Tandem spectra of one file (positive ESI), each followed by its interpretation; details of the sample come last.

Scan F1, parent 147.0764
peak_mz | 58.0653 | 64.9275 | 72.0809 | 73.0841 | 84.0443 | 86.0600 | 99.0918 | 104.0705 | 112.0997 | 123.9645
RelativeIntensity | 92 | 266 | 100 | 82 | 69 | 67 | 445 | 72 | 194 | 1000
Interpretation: Ion C5H11N2O3+, likely [M+H]+ of C5H10N2O3; structure open. Elutes at 267 s.

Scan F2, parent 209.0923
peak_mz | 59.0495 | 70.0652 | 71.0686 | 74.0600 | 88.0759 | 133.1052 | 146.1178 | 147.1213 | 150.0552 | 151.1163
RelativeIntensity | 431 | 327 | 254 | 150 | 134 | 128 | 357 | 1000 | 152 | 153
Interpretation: Ion formula probably C10H13N2O3+. The call may need more than this one scan. Elutes at 267 s.

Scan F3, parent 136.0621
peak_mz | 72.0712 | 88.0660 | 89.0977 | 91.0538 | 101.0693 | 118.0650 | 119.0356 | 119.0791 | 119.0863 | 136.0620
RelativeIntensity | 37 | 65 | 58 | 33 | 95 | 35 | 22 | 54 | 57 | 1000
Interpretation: Ion formula probably C5H6N5+. Elutes at 274 s.

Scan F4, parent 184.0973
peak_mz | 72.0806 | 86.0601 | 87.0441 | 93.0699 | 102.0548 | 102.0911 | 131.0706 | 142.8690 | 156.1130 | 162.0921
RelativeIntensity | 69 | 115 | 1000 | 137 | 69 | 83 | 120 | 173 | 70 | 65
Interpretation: Ion formula probably C9H14NO3+. This scan alone may not settle the call. Confidence 0.74. Elutes at 276 s.
Peaks:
- 131.0706 C6H11O3+ loss of C3H3N
- 102.0911 C5H12NO+ loss of C4H2O2
- 102.0548 C4H8NO2+ loss of C5H6O
- 93.0699 C7H9+ loss of C2H5NO3
- 87.0441 C4H7O2+ loss of C5H7NO
- 86.0601 C4H8NO+ loss of C5H6O2
- 72.0806 C4H10N+

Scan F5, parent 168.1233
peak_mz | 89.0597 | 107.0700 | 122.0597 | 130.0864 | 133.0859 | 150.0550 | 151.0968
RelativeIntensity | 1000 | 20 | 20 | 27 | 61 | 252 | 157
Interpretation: Tentatively Triethylene glycol, OCCOCCOCCO or a related isomer (C6H14O4, [M+NH4]+). Likely class: Organooxygen compounds. Confidence 0.52. Elutes at 276 s.
Peaks:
- 151.0968 C6H15O4+ loss of NH3
- 133.0859 C6H13O3+ loss of H2O + NH3
- 89.0597 C4H9O2+ loss of C2H9NO2
Candidates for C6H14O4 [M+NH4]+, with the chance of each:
- Triethylene glycol, OCCOCCOCCO: 0.47
- other: 0.53

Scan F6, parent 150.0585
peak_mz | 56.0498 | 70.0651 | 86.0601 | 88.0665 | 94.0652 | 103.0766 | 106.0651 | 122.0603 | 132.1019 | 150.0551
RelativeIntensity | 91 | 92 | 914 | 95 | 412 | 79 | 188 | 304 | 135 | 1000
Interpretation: Fragments with one fitting formula: 86.0601 C4H8NO+, 70.0651 C4H8N+, 56.0498 C3H6N+. Elutes at 284 s.

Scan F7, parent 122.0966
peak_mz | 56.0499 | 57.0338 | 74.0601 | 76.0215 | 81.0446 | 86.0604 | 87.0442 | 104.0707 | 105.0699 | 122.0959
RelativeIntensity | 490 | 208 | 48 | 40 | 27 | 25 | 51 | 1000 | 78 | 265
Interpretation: Composition C8H12N+; not identified further. Elutes at 284 s.

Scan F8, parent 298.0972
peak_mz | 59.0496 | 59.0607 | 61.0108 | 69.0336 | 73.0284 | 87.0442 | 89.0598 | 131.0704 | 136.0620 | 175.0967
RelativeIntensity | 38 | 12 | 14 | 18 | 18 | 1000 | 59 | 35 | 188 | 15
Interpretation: Tentatively 5'-methylthioadenosine, CSCC1OC(n2cnc3c(N)ncnc32)C(O)C1O or a related isomer (C11H15N5O3S, [M+H]+). Confidence 0.64. Elutes at 288 s.
Peaks:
- 136.0620 C5H6N5+
- 87.0442 C4H7O2+
Candidates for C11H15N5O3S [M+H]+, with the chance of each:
- 5'-methylthioadenosine, CSCC1OC(n2cnc3c(N)ncnc32)C(O)C1O: 0.38
- other: 0.62

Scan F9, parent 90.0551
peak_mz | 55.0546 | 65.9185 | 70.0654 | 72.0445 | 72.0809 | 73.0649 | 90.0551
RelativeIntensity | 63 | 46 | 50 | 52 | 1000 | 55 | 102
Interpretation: Composition C3H8NO2+; not identified further. Some main peaks are unassigned, so the spectrum may be mixed. Elutes at 288 s.

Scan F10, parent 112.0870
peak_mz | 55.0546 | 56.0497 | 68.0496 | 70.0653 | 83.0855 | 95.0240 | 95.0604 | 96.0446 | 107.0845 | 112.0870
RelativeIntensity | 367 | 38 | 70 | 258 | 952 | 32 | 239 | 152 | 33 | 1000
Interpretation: Ion C5H10N3+, likely [M+H]+ of C5H9N3; structure open. Elutes at 288 s.

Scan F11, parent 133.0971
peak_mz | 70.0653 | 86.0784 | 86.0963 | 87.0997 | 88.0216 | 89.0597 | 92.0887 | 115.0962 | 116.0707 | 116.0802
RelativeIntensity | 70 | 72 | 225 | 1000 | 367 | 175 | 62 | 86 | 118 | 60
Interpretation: Ion C5H13N2O2+, likely [M+H]+ of C5H12N2O2; structure open. Some main peaks are unassigned, so the spectrum may be mixed. Elutes at 288 s.

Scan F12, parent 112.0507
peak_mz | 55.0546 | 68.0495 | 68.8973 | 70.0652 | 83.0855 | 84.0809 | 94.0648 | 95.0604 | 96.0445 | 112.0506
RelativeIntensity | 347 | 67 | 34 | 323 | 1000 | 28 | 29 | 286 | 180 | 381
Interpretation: Ion C4H6N3O+, likely [M+H]+ of C4H5N3O; structure open. Some main peaks are unassigned, so the spectrum may be mixed. Elutes at 294 s.

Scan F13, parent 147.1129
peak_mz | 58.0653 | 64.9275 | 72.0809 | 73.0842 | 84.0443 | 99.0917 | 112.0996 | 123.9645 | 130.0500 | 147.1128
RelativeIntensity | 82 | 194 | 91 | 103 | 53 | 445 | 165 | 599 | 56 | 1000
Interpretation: Composition C6H15N2O2+; not identified further. Elutes at 296 s.

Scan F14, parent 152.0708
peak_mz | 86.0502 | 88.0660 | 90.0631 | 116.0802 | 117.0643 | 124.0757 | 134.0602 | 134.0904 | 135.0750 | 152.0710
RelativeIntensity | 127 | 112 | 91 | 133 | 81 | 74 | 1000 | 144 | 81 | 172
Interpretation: Composition C8H10NO2+; not identified further. This scan alone may not settle the call. Confidence 0.98. Elutes at 298 s.
Peaks:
- 152.0710 C8H10NO2+ (precursor)
- 134.0602 C8H8NO+ loss of H2O
- 124.0757 C7H10NO+ loss of CO
Candidates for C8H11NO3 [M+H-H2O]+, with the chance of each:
- pyridoxine, Cc1ncc(CO)c(CO)c1O: 0.27
- other: 0.73

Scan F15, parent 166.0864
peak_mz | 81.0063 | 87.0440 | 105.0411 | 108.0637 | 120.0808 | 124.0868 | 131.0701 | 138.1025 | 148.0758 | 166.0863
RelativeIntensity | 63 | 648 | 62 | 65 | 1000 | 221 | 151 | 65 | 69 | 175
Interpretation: Tentatively Phenylalanine, NC(Cc1ccccc1)C(=O)O or a related isomer (C9H11NO2, [M+H]+). Confidence 0.53. Elutes at 306 s.
Peaks:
- 166.0863 C9H12NO2+ (precursor)
- 148.0758 C9H10NO+ loss of H2O
- 120.0808 C8H10N+ loss of CH2O2
- 87.0440 C4H7O2+ loss of C5H5N
Candidates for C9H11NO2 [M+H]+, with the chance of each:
- Phenylalanine, NC(Cc1ccccc1)C(=O)O: 0.48
- phenyl-Alanine, CC(Nc1ccccc1)C(=O)O: 0.05
- other: 0.47

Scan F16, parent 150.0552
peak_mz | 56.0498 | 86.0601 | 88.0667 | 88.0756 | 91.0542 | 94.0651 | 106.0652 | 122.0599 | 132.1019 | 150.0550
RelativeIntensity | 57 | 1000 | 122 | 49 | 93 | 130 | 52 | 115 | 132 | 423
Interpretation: Composition C8H8NO2+; not identified further. Elutes at 308 s.

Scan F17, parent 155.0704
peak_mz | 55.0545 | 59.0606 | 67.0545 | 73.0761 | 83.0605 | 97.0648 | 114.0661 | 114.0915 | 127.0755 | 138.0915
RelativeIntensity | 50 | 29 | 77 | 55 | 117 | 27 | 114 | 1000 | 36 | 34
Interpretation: Ion formula probably C8H11O3+. The call may need more than this one scan. Some main peaks are unassigned, so the spectrum may be mixed. Elutes at 308 s.

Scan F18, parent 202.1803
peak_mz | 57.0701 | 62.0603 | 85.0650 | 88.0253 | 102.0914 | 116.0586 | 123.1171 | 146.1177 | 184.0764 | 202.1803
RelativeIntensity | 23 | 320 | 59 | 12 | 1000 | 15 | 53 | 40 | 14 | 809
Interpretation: Likely 4-Hydroxy-1-(2-hydroxyethyl)-2,2,6,6-tetramethylpiperidine, CC1(C)CC(O)CC(C)(C)N1CCO (C11H23NO2, [M+H]+). Likely class: Piperidines. Confidence 0.78. Elutes at 310 s.
Peaks:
- 202.1803 C11H24NO2+ (precursor)
- 123.1171 C9H15+ loss of C2H9NO2
- 102.0914 C5H12NO+
- 85.0650 C5H9O+
- 62.0603 C2H8NO+
Candidates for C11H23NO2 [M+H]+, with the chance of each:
- 4-Hydroxy-1-(2-hydroxyethyl)-2,2,6,6-tetramethylpiperidine, CC1(C)CC(O)CC(C)(C)N1CCO: 0.78
- 1-(2-hydroxyethyl)-2,2,5,6-tetramethylpiperidin-4-ol, CC1C(O)CC(C)(C)N(CCO)C1C: 0.04
- 1-(2-hydroxyethyl)-2,2,5,5-tetramethylpiperidin-4-ol, CC1(C)CN(CCO)C(C)(C)CC1O: 0.04
- other: 0.14

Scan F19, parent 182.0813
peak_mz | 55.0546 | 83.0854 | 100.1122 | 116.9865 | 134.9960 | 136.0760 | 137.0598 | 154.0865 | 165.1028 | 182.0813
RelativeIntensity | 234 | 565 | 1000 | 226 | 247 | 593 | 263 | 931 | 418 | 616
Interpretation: Composition C9H12NO3+; not identified further. Confidence 1.00. Elutes at 320 s.
Peaks:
- 182.0813 C9H12NO3+ (precursor)
- 154.0865 C8H12NO2+ loss of CO
- 137.0598 C8H9O2+ loss of CH3NO
- 136.0760 C8H10NO+ loss of CH2O2
- 83.0854 C6H11+ loss of C3HNO3
- 55.0546 C4H7+
Candidates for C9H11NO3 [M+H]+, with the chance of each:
- Tyrosine, NC(Cc1ccc(O)cc1)C(=O)O: 0.12
- CC12C(=O)N=C(O)C1C1CCC2O1: 0.05
- other: 0.83

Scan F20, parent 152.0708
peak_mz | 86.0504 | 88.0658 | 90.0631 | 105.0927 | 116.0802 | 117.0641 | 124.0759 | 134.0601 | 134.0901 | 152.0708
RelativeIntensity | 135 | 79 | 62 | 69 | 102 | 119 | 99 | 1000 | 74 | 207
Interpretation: Ion C8H10NO2+, likely [M+H]+ of C8H9NO2; structure open. This scan alone may not settle the call. Confidence 0.92. Elutes at 321 s.
Peaks:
- 152.0708 C8H10NO2+ (precursor)
- 134.0601 C8H8NO+ loss of H2O
- 124.0759 C7H10NO+ loss of CO

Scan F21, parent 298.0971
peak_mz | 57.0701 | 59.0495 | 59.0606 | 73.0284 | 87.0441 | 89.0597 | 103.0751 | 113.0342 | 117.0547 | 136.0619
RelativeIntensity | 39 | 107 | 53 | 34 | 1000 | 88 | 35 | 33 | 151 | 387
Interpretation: Tentatively 5'-methylthioadenosine, CSCC1OC(n2cnc3c(N)ncnc32)C(O)C1O or a related isomer (C11H15N5O3S, [M+H]+). Confidence 0.63. Elutes at 323 s.
Peaks:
- 136.0619 C5H6N5+
- 117.0547 C5H9O3+
- 87.0441 C4H7O2+
- 59.0606 C2H7N2+
- 59.0495 C3H7O+
Candidates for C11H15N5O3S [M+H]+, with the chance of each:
- 5'-methylthioadenosine, CSCC1OC(n2cnc3c(N)ncnc32)C(O)C1O: 0.37
- other: 0.63

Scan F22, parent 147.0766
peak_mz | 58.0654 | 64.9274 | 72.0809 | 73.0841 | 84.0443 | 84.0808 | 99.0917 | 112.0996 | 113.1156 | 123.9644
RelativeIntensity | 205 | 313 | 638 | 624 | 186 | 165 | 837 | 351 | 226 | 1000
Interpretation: Composition C5H11N2O3+; not identified further. Elutes at 325 s.

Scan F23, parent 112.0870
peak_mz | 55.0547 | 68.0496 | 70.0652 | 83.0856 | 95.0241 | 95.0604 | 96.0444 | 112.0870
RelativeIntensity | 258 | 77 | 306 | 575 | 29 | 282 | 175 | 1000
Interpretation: Ion C5H10N3+, likely [M+H]+ of C5H9N3; structure open. Confidence 0.97. Elutes at 329 s.
Peaks:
- 112.0870 C5H10N3+ (precursor)
- 95.0604 C5H7N2+ loss of NH3
- 70.0652 C4H8N+ loss of CH2N2
- 68.0496 C4H6N+ loss of CH4N2
- 55.0547 C4H7+ loss of CH3N3
Candidates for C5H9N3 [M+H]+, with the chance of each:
- 2,5-dihydropyrrole-1-carboximidamide, N=C(N)N1CC=CC1: 0.23
- 5-imino-3,4-dihydro-2H-pyridin-6-amine, N=C1CCCN=C1N: 0.13
- 6-methyl-4,5-dihydropyrimidin-2-amine, CC1=NC(N)=NCC1: 0.07
- other: 0.57

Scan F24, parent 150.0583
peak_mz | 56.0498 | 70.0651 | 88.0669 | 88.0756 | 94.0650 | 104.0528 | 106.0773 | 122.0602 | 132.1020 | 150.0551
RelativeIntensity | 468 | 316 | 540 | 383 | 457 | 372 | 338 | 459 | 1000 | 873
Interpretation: Composition C5H12NO2S+; not identified further. Elutes at 330 s.

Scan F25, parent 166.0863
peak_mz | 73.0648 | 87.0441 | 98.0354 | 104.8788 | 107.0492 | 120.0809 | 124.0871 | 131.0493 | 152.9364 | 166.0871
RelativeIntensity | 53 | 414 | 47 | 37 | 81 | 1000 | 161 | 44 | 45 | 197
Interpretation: Tentatively Phenylalanine, NC(Cc1ccccc1)C(=O)O or a related isomer (C9H11NO2, [M+H]+). Confidence 0.69. Elutes at 333 s.
Peaks:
- 166.0871 C9H12NO2+ (precursor)
- 131.0493 C9H7O+ loss of H2O + NH3
- 120.0809 C8H10N+ loss of CH2O2
- 107.0492 C7H7O+ loss of C2H5NO
- 87.0441 C4H7O2+ loss of C5H5N
- 73.0648 C4H9O+ loss of C5H3NO
Candidates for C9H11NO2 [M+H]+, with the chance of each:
- Phenylalanine, NC(Cc1ccccc1)C(=O)O: 0.45
- other: 0.55

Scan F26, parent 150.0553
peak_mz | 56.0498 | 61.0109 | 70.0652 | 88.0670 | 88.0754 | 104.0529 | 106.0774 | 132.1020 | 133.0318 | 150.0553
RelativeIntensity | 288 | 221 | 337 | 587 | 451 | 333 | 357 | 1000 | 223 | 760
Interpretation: Ion formula probably C8H8NO2+. Elutes at 335 s.

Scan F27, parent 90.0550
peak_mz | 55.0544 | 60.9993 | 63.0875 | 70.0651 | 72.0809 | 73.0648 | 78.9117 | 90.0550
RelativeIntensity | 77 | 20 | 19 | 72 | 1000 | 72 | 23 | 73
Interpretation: Composition C3H8NO2+; not identified further. Some main peaks are unassigned, so the spectrum may be mixed. Elutes at 337 s.

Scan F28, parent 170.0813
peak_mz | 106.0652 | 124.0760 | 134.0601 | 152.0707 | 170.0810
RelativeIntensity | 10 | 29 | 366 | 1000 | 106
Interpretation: [M+H]+ of C8H11NO3; probably pyridoxine, Cc1ncc(CO)c(CO)c1O or a near isomer. Likely class: Pyridines and derivatives. Confidence 0.85. Elutes at 339 s.
Peaks:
- 170.0810 C8H12NO3+ (precursor)
- 152.0707 C8H10NO2+ loss of H2O
- 134.0601 C8H8NO+ loss of 2 H2O
Candidates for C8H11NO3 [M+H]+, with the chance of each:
- pyridoxine, Cc1ncc(CO)c(CO)c1O: 0.45
- other: 0.55

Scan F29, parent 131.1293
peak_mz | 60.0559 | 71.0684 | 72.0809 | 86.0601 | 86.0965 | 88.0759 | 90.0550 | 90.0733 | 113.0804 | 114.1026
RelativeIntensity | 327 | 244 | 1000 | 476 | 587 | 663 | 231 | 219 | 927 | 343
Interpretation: Likely Agmatine, N=C(N)NCCCCN (C5H14N4, [M+H]+). Elutes at 339 s.

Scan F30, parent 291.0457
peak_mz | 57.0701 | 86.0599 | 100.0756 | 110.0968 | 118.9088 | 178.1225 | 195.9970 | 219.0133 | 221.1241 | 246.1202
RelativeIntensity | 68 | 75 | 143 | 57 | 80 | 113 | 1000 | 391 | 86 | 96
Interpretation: Fragments with one fitting formula: 86.0599 C4H8NO+, 57.0701 C4H9+. Elutes at 341 s.

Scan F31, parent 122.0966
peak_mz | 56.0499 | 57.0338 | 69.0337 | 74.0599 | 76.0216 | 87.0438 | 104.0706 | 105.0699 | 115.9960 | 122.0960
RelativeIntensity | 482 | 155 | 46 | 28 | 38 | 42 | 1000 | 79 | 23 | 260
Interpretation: Composition C8H12N+; not identified further. Elutes at 341 s.

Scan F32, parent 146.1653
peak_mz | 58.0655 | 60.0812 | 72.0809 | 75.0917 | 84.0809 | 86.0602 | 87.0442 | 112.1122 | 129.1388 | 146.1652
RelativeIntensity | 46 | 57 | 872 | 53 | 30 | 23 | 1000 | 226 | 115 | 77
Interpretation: Composition C7H20N3+; not identified further. Some main peaks are unassigned, so the spectrum may be mixed. Elutes at 343 s.

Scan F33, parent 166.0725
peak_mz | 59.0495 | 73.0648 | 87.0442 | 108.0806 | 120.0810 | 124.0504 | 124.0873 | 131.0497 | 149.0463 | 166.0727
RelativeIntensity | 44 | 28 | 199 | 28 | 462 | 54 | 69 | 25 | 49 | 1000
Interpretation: Ion formula probably C6H8N5O+. Elutes at 343 s.

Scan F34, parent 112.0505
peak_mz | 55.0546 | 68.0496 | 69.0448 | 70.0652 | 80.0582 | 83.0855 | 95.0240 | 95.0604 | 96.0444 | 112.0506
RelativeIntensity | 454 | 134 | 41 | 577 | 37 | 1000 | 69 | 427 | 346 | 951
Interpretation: Ion C4H6N3O+, likely [M+H]+ of C4H5N3O; structure open. Elutes at 347 s.

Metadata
Organism: Mus musculus
MS platform: Q Exactive
Material: bone marrow-derived macrophages
Method: Q Exactive; 13C6-glucose labelling
Study: Hexokinase BMDM Metabolomics fully labeled carbon glucose
Keywords: Hexokinase
